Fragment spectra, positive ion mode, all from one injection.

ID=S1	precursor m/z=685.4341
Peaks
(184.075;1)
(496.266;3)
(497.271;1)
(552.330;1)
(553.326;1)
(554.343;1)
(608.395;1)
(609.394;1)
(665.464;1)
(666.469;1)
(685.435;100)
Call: Best ion formula, uncertain: C42H63NaO4P+. Another ion of the same compound would help confirm this. Observed at 13.0 min.

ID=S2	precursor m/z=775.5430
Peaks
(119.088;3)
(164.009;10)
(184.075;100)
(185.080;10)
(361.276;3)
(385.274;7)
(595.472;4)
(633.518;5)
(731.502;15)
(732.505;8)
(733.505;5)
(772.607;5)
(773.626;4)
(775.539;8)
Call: Best ion formula, uncertain: C45H77NO7P+. The selected precursor is its M+1 isotope peak. Observed at 13.1 min.

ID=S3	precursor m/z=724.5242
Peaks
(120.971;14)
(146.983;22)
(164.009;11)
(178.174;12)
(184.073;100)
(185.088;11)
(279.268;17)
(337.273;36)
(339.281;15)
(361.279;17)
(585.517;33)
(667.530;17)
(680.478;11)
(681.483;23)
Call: Best ion formula, uncertain: C39H76NNaO7P+. Another ion of the same compound would help confirm this. Observed at 13.0 min.
Fragment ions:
681.483: C37H71NaO7P+ loss of C2H5N
585.517: C37H70NaO3+
337.273: C21H37O3+
279.268: C19H35O+
146.983: C4H4O4P+

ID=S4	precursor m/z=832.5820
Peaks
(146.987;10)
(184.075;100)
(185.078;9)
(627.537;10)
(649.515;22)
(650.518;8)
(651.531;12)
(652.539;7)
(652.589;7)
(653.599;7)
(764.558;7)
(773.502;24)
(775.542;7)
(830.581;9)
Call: Ion C48H83NO8P+, likely [M+H]+ of C48H82NO8P; structure open. Likely class: Glycerophospholipids. Observed at 13.0 min.
Fragment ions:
764.558: C44H79NO7P+ loss of C4H4O

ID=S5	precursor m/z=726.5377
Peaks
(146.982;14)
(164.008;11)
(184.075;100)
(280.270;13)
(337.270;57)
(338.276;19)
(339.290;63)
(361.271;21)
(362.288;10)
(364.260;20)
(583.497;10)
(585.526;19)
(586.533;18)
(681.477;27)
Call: Best ion formula, uncertain: C41H77NO7P+. Observed at 12.8 min.
Fragment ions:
586.533: C35H73NO3P+
585.526: C39H69O3+
361.271: C23H37O3+
339.290: C21H39O3+
337.270: C21H37O3+

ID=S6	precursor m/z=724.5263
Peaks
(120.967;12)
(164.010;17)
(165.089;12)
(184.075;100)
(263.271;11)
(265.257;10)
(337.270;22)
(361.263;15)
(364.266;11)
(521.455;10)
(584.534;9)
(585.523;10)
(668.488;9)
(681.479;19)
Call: Best ion formula, uncertain: C41H75NO7P+. Likely class: Glycerophospholipids. Observed at 12.9 min.
Fragment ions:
681.479: C39H70O7P+ loss of C2H5N
585.523: C39H69O3+
521.455: C33H61O4+
337.270: C21H37O3+
263.271: C19H35+
165.089: C10H13O2+
164.010: C4H7NO4P+
120.967: C2H2O4P+

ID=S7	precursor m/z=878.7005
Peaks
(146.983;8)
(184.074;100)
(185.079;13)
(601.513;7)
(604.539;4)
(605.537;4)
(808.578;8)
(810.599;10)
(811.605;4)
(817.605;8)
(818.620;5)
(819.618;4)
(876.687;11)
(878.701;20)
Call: Probably PC O-44:5, C52H96NO7P, as [M+H]+. Observed at 13.2 min.
Fragment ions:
878.701: precursor
146.983: C4H4O4P+

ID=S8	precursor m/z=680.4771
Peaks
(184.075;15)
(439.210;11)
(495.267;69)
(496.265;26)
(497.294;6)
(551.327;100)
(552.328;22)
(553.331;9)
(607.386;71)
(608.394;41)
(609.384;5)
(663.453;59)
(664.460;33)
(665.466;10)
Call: Tentatively Tris(2,4-di-tert-butylphenyl)phosphate, CC(C)(C)c1ccc(OP(=O)(Oc2ccc(C(C)(C)C)cc2C(C)(C)C)Oc2ccc(C(C)(C)C)cc2C(C)(C)C)c(C(C)(C)C)c1 (C42H63O4P, [M+NH4]+). Likely class: Organic phosphoric acids and derivatives. Observed at 13.0 min.
Structure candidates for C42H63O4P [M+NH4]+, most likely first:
Tris(2,4-di-tert-butylphenyl)phosphate, CC(C)(C)c1ccc(OP(=O)(Oc2ccc(C(C)(C)C)cc2C(C)(C)C)Oc2ccc(C(C)(C)C)cc2C(C)(C)C)c(C(C)(C)C)c1, p=58%
other, p=42%
Fragment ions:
663.453: C42H64O4P+ loss of NH3
607.386: C38H56O4P+ loss of C4H11N
551.327: C34H48O4P+
495.267: C30H40O4P+

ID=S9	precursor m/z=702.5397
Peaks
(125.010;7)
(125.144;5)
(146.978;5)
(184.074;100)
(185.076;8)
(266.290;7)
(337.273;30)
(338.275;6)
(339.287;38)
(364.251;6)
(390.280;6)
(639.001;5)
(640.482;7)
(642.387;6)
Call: Best ion formula, uncertain: C39H77NO7P+. Observed at 13.0 min.
Fragment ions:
339.287: C21H39O3+
337.273: C21H37O3+

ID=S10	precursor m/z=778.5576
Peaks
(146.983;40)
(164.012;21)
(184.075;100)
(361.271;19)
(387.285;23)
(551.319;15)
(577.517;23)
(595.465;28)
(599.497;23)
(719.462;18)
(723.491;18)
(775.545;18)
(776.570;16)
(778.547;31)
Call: Best ion formula, uncertain: C41H81NO10P+. Observed at 13.0 min.
Fragment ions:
595.465: C32H68O7P+
577.517: C37H69O4+
387.285: C25H39O3+
361.271: C23H37O3+
146.983: C4H4O4P+

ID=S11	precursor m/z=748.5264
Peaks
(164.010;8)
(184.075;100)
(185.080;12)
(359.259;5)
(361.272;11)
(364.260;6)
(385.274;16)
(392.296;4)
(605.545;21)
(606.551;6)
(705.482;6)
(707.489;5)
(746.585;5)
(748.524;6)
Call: Ion C43H75NO7P+, likely [M+H]+ of C43H74NO7P; structure open. Likely class: Glycerophospholipids. Observed at 12.9 min.
Fragment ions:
748.524: precursor
705.482: C41H70O7P+ loss of C2H5N
392.296: C27H38NO+
385.274: C25H37O3+
361.272: C23H37O3+
164.010: C4H7NO4P+

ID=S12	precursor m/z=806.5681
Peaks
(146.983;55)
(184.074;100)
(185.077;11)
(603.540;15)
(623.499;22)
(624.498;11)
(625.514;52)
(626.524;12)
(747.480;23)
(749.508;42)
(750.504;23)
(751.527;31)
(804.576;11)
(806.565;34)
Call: A weak lead: PC 38:6, C46H80NO8P, [M+H]+. Observed at 12.9 min.
Fragment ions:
806.565: precursor
751.527: C43H76O8P+ loss of C3H5N
750.504: C42H73NO8P+ loss of C4H8
749.508: C43H74O8P+ loss of C3H7N
146.983: C4H4O4P+

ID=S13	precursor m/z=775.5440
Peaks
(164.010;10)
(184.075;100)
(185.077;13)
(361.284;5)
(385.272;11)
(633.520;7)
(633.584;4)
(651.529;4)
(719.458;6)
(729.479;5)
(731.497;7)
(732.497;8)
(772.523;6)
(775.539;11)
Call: Best ion formula, uncertain: C45H77NO7P+. The selected precursor is its M+1 isotope peak. Observed at 12.8 min.

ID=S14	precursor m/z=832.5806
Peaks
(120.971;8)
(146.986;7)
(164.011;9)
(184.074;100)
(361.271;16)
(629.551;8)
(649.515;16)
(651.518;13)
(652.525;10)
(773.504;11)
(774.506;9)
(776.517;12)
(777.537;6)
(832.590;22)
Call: Ion C48H83NO8P+, likely [M+H]+ of C48H82NO8P; structure open. Likely class: Glycerophospholipids. Observed at 12.9 min.
Fragment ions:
777.537: C45H78O8P+ loss of C3H5N
776.517: C44H75NO8P+ loss of C4H8
774.506: C44H73NO8P+ loss of C4H10
773.504: C45H74O8P+ loss of C3H9N
361.271: C23H37O3+

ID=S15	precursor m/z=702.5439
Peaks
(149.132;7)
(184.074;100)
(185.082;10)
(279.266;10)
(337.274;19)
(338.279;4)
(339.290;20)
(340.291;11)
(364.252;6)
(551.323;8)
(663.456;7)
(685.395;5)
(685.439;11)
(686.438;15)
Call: Best ion formula, uncertain: C39H77NO7P+. Likely class: Glycerophospholipids. Observed at 13.0 min.
Fragment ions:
339.290: C21H39O3+
337.274: C21H37O3+
279.266: C19H35O+
185.082: C9H13O4+
149.132: C11H17+

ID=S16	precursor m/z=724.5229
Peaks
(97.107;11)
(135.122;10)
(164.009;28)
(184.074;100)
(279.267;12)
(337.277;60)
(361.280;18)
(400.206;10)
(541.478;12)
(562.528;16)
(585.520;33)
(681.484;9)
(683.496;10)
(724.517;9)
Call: Best ion formula, uncertain: C39H76NNaO7P+. Another ion of the same compound would help confirm this. Observed at 12.9 min.
Fragment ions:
724.517: precursor
681.484: C37H71NaO7P+ loss of C2H5N
585.520: C37H70NaO3+
164.009: C2H8NNaO4P+

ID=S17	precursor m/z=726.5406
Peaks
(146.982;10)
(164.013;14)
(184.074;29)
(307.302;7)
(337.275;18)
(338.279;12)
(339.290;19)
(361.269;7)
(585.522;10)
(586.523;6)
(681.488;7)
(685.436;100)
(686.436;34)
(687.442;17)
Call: Ion formula C41H77NO7P+; adduct and structure open. This scan alone may not settle the call. Some main peaks are unassigned, so the spectrum may be mixed. Observed at 13.0 min.

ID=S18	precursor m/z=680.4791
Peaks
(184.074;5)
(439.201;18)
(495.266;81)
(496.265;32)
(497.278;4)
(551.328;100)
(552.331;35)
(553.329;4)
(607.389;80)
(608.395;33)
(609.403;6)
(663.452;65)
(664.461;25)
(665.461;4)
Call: Tentatively Tris(2,4-di-tert-butylphenyl)phosphate, CC(C)(C)c1ccc(OP(=O)(Oc2ccc(C(C)(C)C)cc2C(C)(C)C)Oc2ccc(C(C)(C)C)cc2C(C)(C)C)c(C(C)(C)C)c1 (C42H63O4P, [M+NH4]+). Likely class: Organic phosphoric acids and derivatives. Observed at 13.0 min.
Structure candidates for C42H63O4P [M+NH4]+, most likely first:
Tris(2,4-di-tert-butylphenyl)phosphate, CC(C)(C)c1ccc(OP(=O)(Oc2ccc(C(C)(C)C)cc2C(C)(C)C)Oc2ccc(C(C)(C)C)cc2C(C)(C)C)c(C(C)(C)C)c1, p=63%
other, p=37%
Fragment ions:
663.452: C42H64O4P+ loss of NH3
609.403: C38H58O4P+ loss of C4H9N
607.389: C38H56O4P+ loss of C4H11N
551.328: C34H48O4P+
497.278: C30H42O4P+
495.266: C30H40O4P+
439.201: C26H32O4P+

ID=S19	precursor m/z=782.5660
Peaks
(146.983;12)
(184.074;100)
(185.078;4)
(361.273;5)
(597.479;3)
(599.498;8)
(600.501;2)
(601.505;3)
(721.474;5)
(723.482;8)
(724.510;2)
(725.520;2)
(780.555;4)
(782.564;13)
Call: Best ion formula, uncertain: C42H82NNaO8P+. Observed at 13.1 min.
Fragment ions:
782.564: precursor
146.983: C4H4O4P+

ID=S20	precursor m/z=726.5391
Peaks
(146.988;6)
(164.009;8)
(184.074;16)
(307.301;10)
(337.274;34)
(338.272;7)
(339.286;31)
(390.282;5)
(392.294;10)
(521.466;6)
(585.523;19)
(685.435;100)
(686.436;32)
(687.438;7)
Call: Ion formula C41H77NO7P+; adduct and structure open. This scan alone may not settle the call. Some main peaks are unassigned, so the spectrum may be mixed. Observed at 13.1 min.

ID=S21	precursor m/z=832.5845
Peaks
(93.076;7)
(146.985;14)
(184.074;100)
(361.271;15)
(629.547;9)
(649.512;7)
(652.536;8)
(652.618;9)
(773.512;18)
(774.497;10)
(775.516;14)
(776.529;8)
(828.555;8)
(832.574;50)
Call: Ion C48H83NO8P+, likely [M+H]+ of C48H82NO8P; structure open. Likely class: Glycerophospholipids. Observed at 12.9 min.
Fragment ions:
832.574: precursor
773.512: C45H74O8P+ loss of C3H9N
652.536: C39H75NO4P+
629.547: C41H73O4+
361.271: C23H37O3+
146.985: C4H4O4P+

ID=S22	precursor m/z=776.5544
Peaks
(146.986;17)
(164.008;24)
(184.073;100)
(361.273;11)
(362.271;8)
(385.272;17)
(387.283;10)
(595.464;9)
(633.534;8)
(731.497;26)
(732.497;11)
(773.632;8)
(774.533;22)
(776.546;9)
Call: Best ion formula, uncertain: C45H79NO7P+. Observed at 12.9 min.
Fragment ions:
732.497: C42H71NO7P+ loss of C3H8
731.497: C43H72O7P+ loss of C2H7N
633.534: C40H74O3P+
361.273: C23H37O3+

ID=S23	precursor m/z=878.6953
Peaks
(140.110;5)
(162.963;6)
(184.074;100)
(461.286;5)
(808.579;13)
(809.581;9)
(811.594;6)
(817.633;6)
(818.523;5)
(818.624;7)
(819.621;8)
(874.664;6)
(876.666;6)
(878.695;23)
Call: Ion C52H97NO7P+, likely [M+H]+ of C52H96NO7P; structure open. Likely class: Glycerophospholipids. Observed at 13.1 min.
Fragment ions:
878.695: precursor
819.621: C49H88O7P+ loss of C3H9N

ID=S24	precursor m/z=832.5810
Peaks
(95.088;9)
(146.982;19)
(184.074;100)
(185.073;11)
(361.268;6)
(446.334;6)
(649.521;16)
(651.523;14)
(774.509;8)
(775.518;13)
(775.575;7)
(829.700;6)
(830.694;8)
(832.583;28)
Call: Ion C48H83NO8P+, likely [M+H]+ of C48H82NO8P; structure open. Observed at 13.0 min.
Fragment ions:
832.583: precursor
774.509: C44H73NO8P+ loss of C4H10
649.521: C43H69O4+

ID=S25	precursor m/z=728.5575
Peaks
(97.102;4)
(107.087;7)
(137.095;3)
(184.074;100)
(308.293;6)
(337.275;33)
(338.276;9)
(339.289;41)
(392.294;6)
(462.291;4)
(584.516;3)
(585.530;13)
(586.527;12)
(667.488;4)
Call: Best ion formula, uncertain: C41H79NO7P+. Likely class: Glycerophospholipids. Observed at 12.9 min.
Fragment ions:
586.527: C35H73NO3P+
339.289: C21H39O3+
337.275: C21H37O3+
308.293: C20H38NO+

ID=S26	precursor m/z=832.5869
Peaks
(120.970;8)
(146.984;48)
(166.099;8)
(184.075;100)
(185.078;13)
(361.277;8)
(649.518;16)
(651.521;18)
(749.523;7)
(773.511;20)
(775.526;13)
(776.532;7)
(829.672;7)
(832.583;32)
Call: Probably PC 40:7, C48H82NO8P, as [M+H]+. Observed at 13.1 min.
Fragment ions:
832.583: precursor
775.526: C45H76O8P+ loss of C3H7N
773.511: C45H74O8P+ loss of C3H9N
749.523: C47H74O5P+ loss of CH9NO3
146.984: C4H4O4P+

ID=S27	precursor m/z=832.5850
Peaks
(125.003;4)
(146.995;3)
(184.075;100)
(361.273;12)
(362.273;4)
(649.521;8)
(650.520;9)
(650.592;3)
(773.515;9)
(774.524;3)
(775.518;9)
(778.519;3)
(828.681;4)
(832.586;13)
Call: Ion C48H83NO8P+, likely [M+H]+ of C48H82NO8P; structure open. Likely class: Glycerophospholipids. Observed at 12.9 min.
Fragment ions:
832.586: precursor
773.515: C45H74O8P+ loss of C3H9N
649.521: C43H69O4+
361.273: C23H37O3+

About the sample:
Organism: Homo sapiens
MS platform: maXis
Method: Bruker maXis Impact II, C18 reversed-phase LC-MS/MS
Clinical group: cystic fibrosis
Material: sputum
Extract: ethyl acetate and methanol
Study: Longitudinal CF Sputum Samples
Repository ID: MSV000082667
